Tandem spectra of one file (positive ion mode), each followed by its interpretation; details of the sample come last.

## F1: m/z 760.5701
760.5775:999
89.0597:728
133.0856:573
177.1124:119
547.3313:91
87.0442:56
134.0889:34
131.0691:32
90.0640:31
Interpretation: [M+NH4]+ of C38H78O13; a weak lead is CCCCCCCCCCCCCCOCCOCCOCCOCCOCCOCCOCCOCCOCCOCCOCCOCCO or something close to it. Class: Organooxygen compounds. (p = 0.64). tR 14.3 min.
Assigned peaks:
760.5775 C38H82NO13+ precursor
547.3313 C24H51O13+
177.1124 C8H17O4+
133.0856 C6H13O3+
89.0597 C4H9O2+
87.0442 C4H7O2+
Candidates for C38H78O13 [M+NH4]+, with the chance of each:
CCCCCCCCCCCCCCOCCOCCOCCOCCOCCOCCOCCOCCOCCOCCOCCOCCO (64%)
not listed (36%)

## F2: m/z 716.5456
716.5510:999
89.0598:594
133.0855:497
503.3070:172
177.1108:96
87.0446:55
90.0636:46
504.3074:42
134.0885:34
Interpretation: Likely formula C36H74O12 ([M+NH4]+, ion C36H78NO12+). Class: Organooxygen compounds. (p = 0.76). tR 14.3 min.
Assigned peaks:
716.5510 C36H78NO12+ precursor
503.3070 C22H47O12+
133.0855 C6H13O3+
89.0598 C4H9O2+
87.0446 C4H7O2+
Candidates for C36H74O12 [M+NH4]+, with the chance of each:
CCCCCCCCCCCCCCOCCOCCOCCOCCOCCOCCOCCOCCOCCOCCOCCO (46%)
not listed (54%)

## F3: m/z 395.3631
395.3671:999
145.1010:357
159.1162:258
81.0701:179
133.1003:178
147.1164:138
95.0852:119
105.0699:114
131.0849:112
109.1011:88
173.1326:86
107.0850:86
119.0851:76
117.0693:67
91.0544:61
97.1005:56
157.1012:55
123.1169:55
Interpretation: Best ion formula, uncertain: C29H47+. Class: Steroids and steroid derivatives. (p = 0.88). tR 14.3 min.
Assigned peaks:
395.3671 C29H47+ precursor
173.1326 C13H17+
159.1162 C12H15+
157.1012 C12H13+
147.1164 C11H15+
145.1010 C11H13+
133.1003 C10H13+
131.0849 C10H11+
123.1169 C9H15+
119.0851 C9H11+
117.0693 C9H9+
109.1011 C8H13+
107.0850 C8H11+
105.0699 C8H9+
97.1005 C7H13+
95.0852 C7H11+
91.0544 C7H7+
81.0701 C6H9+
Candidates, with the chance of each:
Ikshusterol, CCC(CCC(C)C1CCC2C3C(O)C=C4CC(O)CCC4(C)C3CCC12C)C(C)C as [M+H-2H2O]+ (19%)
Stigmast-4-ene-3,6-diol, CCC(CCC(C)C1CCC2C3CC(O)C4=CC(O)CCC4(C)C3CCC12C)C(C)C as [M+H-2H2O]+ (4%)
CCC(CCC(C)C1CCC2C3C=CC4=CC=CCC4(C)C3CCC12C)C(C)C as [M+H]+ (4%)
not listed (73%)

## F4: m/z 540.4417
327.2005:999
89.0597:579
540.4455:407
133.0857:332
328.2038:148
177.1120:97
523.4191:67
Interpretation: [M+NH4]+ of C28H58O8; a weak lead is CCCCCCCCCCCCCCOCCOCCOCCOCCOCCOCCOCCO or something close to it. Class: Organooxygen compounds. (p = 0.60). tR 14.5 min.
Assigned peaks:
540.4455 C28H62NO8+ precursor
523.4191 C28H59O8+ loss of NH3
327.2005 C14H31O8+
Candidates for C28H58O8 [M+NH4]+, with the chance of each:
CCCCCCCCCCCCCCOCCOCCOCCOCCOCCOCCOCCO (60%)
not listed (40%)

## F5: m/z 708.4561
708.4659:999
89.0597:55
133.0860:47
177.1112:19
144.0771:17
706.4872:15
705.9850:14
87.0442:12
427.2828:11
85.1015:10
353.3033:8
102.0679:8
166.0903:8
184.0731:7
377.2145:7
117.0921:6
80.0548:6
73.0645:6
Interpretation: Small ions: 133.0860 C6H13O3+, 89.0597 C4H9O2+, 87.0442 C4H7O2+, 85.1015 C6H13+, 73.0645 C4H9O+. tR 16.7 min.

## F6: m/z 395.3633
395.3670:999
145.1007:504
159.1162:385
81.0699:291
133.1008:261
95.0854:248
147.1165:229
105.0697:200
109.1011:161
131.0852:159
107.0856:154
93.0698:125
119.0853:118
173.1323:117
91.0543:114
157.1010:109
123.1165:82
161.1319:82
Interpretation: Best ion formula, uncertain: C29H47+. Class: Steroids and steroid derivatives. (p = 0.88). tR 17.6 min.
Assigned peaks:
395.3670 C29H47+ precursor
173.1323 C13H17+
161.1319 C12H17+
159.1162 C12H15+
157.1010 C12H13+
147.1165 C11H15+
145.1007 C11H13+
133.1008 C10H13+
131.0852 C10H11+
123.1165 C9H15+
119.0853 C9H11+
109.1011 C8H13+
107.0856 C8H11+
105.0697 C8H9+
95.0854 C7H11+
93.0698 C7H9+
91.0543 C7H7+
81.0699 C6H9+
Candidates, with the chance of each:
Ikshusterol, CCC(CCC(C)C1CCC2C3C(O)C=C4CC(O)CCC4(C)C3CCC12C)C(C)C as [M+H-2H2O]+ (19%)
Stigmast-4-ene-3,6-diol, CCC(CCC(C)C1CCC2C3CC(O)C4=CC(O)CCC4(C)C3CCC12C)C(C)C as [M+H-2H2O]+ (4%)
CCC(CCC(C)C1CCC2C3C=CC4=CC=CCC4(C)C3CCC12C)C(C)C as [M+H]+ (4%)
not listed (73%)

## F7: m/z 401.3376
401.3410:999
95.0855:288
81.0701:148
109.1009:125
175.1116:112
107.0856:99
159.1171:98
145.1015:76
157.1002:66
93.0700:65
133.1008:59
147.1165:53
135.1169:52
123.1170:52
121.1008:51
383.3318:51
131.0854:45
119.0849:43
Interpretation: Tentatively 7-Oxocholesterol, CC(C)CCCC(C)C1CCC2C3C(=O)C=C4CC(O)CCC4(C)C3CCC12C (C27H44O2, [M+H]+). Class: Steroids and steroid derivatives. (p = 0.59). tR 17.0 min.
Assigned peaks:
401.3410 C27H45O2+ precursor
383.3318 C27H43O+ loss of H2O
175.1116 C12H15O+
159.1171 C12H15+
157.1002 C12H13+
147.1165 C11H15+
145.1015 C11H13+
135.1169 C10H15+
133.1008 C10H13+
131.0854 C10H11+
123.1170 C9H15+
121.1008 C9H13+
119.0849 C9H11+
109.1009 C8H13+
107.0856 C8H11+
95.0855 C7H11+
93.0700 C7H9+
81.0701 C6H9+
Candidates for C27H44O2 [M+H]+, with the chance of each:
7-Oxocholesterol, CC(C)CCCC(C)C1CCC2C3C(=O)C=C4CC(O)CCC4(C)C3CCC12C (59%)
not listed (41%)

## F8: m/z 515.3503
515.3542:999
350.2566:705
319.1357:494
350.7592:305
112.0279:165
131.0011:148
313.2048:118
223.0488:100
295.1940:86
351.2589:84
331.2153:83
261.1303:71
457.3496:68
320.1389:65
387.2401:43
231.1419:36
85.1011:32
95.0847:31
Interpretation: Best ion formula, uncertain: C26H52NaO8+. (p = 0.66). tR 14.6 min.
Assigned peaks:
515.3542 C26H52NaO8+ precursor
457.3496 C24H50NaO6+ loss of C2H2O2
319.1357 C12H24NaO8+
261.1303 C10H22NaO6+
95.0847 C7H11+
85.1011 C6H13+

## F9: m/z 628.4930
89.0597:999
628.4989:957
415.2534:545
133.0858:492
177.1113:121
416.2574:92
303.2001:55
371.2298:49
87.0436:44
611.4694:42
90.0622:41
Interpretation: Likely formula C32H66O10 ([M+NH4]+, ion C32H70NO10+). Class: Organooxygen compounds. (p = 0.78). tR 14.5 min.
Assigned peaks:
628.4989 C32H70NO10+ precursor
415.2534 C18H39O10+
177.1113 C8H17O4+
133.0858 C6H13O3+
89.0597 C4H9O2+
87.0436 C4H7O2+
Candidates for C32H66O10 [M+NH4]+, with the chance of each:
CCCCCCCCCCCCCCOCCOCCOCCOCCOCCOCCOCCOCCOCCO (29%)
CCCCCCCCCCCCC(C)OCCOCCOCCOCCOCCOCCOCCOCCOCCO (in silico) (4%)
not listed (67%)

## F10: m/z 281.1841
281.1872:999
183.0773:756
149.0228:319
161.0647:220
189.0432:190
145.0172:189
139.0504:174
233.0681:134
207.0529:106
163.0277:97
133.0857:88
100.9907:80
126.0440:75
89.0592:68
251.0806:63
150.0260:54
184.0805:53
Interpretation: Small ions: 133.0857 C6H13O3+, 89.0592 C4H9O2+. tR 14.5 min.

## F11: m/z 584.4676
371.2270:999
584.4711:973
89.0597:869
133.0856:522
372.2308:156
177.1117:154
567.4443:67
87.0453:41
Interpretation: Likely formula C30H62O9 ([M+NH4]+, ion C30H66NO9+). (p = 0.80). tR 14.5 min.
Assigned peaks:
584.4711 C30H66NO9+ precursor
567.4443 C30H63O9+ loss of NH3
371.2270 C16H35O9+
177.1117 C8H17O4+
133.0856 C6H13O3+
89.0597 C4H9O2+
Candidates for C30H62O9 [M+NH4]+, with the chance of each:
CCCCCCCCCCCCCCOCCOCCOCCOCCOCCOCCOCCOCCO (43%)
CCCCCCCCCCCCC(C)OCCOCCOCCOCCOCCOCCOCCOCCO (in silico) (5%)
not listed (52%)

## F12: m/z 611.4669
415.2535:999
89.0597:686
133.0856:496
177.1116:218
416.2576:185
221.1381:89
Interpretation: Best ion formula, uncertain: C32H67O10+. (p = 0.67). tR 14.4 min.
Assigned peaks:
415.2535 C18H39O10+
221.1381 C10H21O5+
177.1116 C8H17O4+
133.0856 C6H13O3+
89.0597 C4H9O2+
Candidates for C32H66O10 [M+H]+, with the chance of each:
CCCCCCCCCCCCCCOCCOCCOCCOCCOCCOCCOCCOCCOCCO (35%)
not listed (65%)

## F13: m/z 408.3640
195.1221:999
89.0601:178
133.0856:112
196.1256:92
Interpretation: Likely formula C22H46O5 ([M+NH4]+, ion C22H50NO5+). Class: Organooxygen compounds. (p = 0.84). tR 14.7 min.
Assigned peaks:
195.1221 C8H19O5+
Candidates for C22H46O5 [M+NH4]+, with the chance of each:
2-[2-[2-(2-tetradecoxyethoxy)ethoxy]ethoxy]ethanol, CCCCCCCCCCCCCCOCCOCCOCCOCCO (30%)
CCCCCCCCCCCCC(C)OCCOCCOCCOCCO (in silico) (3%)
not listed (67%)

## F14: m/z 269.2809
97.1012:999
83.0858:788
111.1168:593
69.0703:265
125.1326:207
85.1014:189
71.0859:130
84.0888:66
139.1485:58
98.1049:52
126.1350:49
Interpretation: A weak lead: FOH 18:1, C18H36O, [M+H]+. (p = 0.51). tR 16.9 min.
Assigned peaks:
139.1485 C10H19+
125.1326 C9H17+
111.1168 C8H15+
97.1012 C7H13+
85.1014 C6H13+
83.0858 C6H11+
71.0859 C5H11+
69.0703 C5H9+

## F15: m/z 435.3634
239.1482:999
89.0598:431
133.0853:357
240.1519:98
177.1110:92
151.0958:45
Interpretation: [M+H]+ of C24H50O6; a weak lead is CCCCCCCCCCCCCCOCCOCCOCCOCCOCCO or something close to it. Class: Organooxygen compounds. (p = 0.52). tR 14.7 min.
Assigned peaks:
239.1482 C10H23O6+
151.0958 C6H15O4+
Candidates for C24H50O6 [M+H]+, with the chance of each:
CCCCCCCCCCCCCCOCCOCCOCCOCCOCCO (52%)
not listed (48%)

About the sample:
Mass spectrometer: impact
Sample metadata: treatment: untreated control; time: 48 h; run type: medium control; extract: ethyl acetate; medium: LB
Study: Burkholderia trimethoprim LB
